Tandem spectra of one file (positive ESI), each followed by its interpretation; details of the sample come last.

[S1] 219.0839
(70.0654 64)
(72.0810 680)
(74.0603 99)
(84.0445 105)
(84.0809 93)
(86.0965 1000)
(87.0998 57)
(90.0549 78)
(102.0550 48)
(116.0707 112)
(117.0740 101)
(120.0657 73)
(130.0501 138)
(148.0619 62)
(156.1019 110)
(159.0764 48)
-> By mass alone: 116.0707 C5H10NO2+, 90.0549 C3H8NO2+, 84.0809 C5H10N+, 84.0445 C4H6NO+, 74.0603 C3H8NO+, 72.0810 C4H10N+, 70.0654 C4H8N+. Retention 0.3 min.

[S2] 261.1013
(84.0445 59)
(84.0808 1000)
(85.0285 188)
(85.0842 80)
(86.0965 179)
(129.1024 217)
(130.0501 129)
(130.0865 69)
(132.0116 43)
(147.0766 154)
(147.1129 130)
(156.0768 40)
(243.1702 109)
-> By mass alone: 147.1129 C6H15N2O2+, 147.0766 C5H11N2O3+, 130.0865 C6H12NO2+, 130.0501 C5H8NO3+, 129.1024 C6H13N2O+, 86.0965 C5H12N+, 85.0285 C4H5O2+, 84.0808 C5H10N+, 84.0445 C4H6NO+. Commonly read as 86.0965 (leucine or isoleucine immonium), 84.0808 (lysine or pipecolate immonium), though other structures fit. Candidate ion formulas, none certain: C9H17N4O3S+ (85% of fragment height). Retention 0.3 min.

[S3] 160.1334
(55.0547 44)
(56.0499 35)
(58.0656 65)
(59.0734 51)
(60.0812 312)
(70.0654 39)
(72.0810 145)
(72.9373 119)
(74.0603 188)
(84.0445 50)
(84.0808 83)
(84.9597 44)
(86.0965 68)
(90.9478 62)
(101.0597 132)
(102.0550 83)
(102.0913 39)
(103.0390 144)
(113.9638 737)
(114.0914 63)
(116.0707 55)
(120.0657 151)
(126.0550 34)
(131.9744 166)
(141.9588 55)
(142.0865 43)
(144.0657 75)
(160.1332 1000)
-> Ion formula C8H18NO2+; adduct and structure open. Retention 0.3 min.

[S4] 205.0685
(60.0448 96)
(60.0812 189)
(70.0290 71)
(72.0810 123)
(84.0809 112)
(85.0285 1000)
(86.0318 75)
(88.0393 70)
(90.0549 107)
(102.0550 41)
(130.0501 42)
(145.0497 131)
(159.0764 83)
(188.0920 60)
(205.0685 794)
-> By mass alone: 159.0764 C6H11N2O3+, 88.0393 C3H6NO2+, 84.0809 C5H10N+, 70.0290 C3H4NO+, 60.0448 C2H6NO+. Retention 0.3 min.

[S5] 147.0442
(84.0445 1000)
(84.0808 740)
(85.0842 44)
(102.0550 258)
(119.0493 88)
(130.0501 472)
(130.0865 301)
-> By mass alone: 84.0808 C5H10N+, 84.0445 C4H6NO+. Commonly read as 84.0808 (lysine or pipecolate immonium), 84.0445 (glutamate or glutamine fragment), though other structures fit. Retention 0.4 min.

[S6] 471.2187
(70.0654 647) "C4H8N+"
(72.0810 426) "C4H10N+"
(81.0338 159) "C5H5O+"
(84.0446 180) "C4H6NO+"
(84.0809 615) "C5H10N+"
(86.0965 253) "C5H12N+"
(97.0284 311) "C5H5O2+"
(110.0713 255)
(116.0706 291) "C5H10NO2+"
(128.0708 594) "C6H10NO2+"
(130.0501 830) "C5H8NO3+"
(130.0865 297) "C6H12NO2+"
(134.0449 402) "C4H8NO4+"
(136.0759 843) "C8H10NO+"
(143.1181 989) "C7H15N2O+"
(147.1132 166) "C6H15N2O2+"
(156.0768 288)
(165.0547 804) "C9H9O3+"
(171.1128 621) "C8H15N2O2+"
(182.0814 985) "C9H12NO3+"
(213.1236 923) "C10H17N2O3+"
(225.1233 811) "C11H17N2O3+"
(226.0713 260) "C10H12NO5+"
(232.0385 407)
(238.0709 714) "C11H12NO5+"
(256.0814 552) "C11H14NO6+"
(274.0920 1000)
(388.1502 266)
-> Ion formula C18H35N2O12+; adduct and structure open. A better scan would help confirm this. Estimated probability 0.92. Retention 0.3 min.

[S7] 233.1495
(55.0547 46) "C4H7+"
(70.0290 107) "C3H4NO+"
(72.0810 1000) "C4H10N+"
(73.0843 40)
(74.0239 57) "C2H4NO2+"
(86.0965 576) "C5H12N+"
(87.0998 48)
(88.0393 553) "C3H6NO2+"
(110.0237 49) "C5H4NO2+"
(118.0863 869) "C5H12NO2+"
(119.0897 45)
(120.0656 51) "C4H10NO3+"
(127.0867 359) "C6H11N2O+"
(138.0528 83)
(141.1024 80) "C7H13N2O+"
(142.0864 144) "C7H12NO2+"
(152.0707 516) "C8H10NO2+"
(153.0740 46)
(155.0816 44) "C7H11N2O2+"
(169.0971 95) "C8H13N2O2+"
(170.0812 83) "C8H12NO3+"
(173.0922 211) "C7H13N2O3+"
(187.1079 850) "C8H15N2O3+"
(188.1113 76)
(198.0764 301)
(215.1026 97)
(216.0542 43)
-> Likely formula C10H20N2O4 ([M+H]+, ion C10H21N2O4+). Estimated probability 0.89. Retention 0.4 min.

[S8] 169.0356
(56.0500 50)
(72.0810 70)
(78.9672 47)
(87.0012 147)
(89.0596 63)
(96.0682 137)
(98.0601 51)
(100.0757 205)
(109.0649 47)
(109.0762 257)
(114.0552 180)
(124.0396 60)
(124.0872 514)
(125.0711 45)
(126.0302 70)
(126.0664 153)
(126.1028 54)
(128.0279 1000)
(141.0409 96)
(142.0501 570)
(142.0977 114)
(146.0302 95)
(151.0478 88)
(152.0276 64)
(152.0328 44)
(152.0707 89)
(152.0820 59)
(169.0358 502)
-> Ion formula C5H5N4O3+; adduct and structure open. A better scan would help confirm this. Much of the strong signal is not assigned to this ion. Retention 0.3 min.

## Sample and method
Organism or sample type: Homo sapiens
Mass spectrometer: Q Exactive
Study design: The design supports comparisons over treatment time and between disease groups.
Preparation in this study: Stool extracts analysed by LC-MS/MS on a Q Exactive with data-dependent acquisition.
Clinical group: Crohn's disease
Material: feces
Time: week 0
Data set: Untargeted Metabolomics Samples UCSD
Tags: untargeted metabolomics, LCMS
Accession: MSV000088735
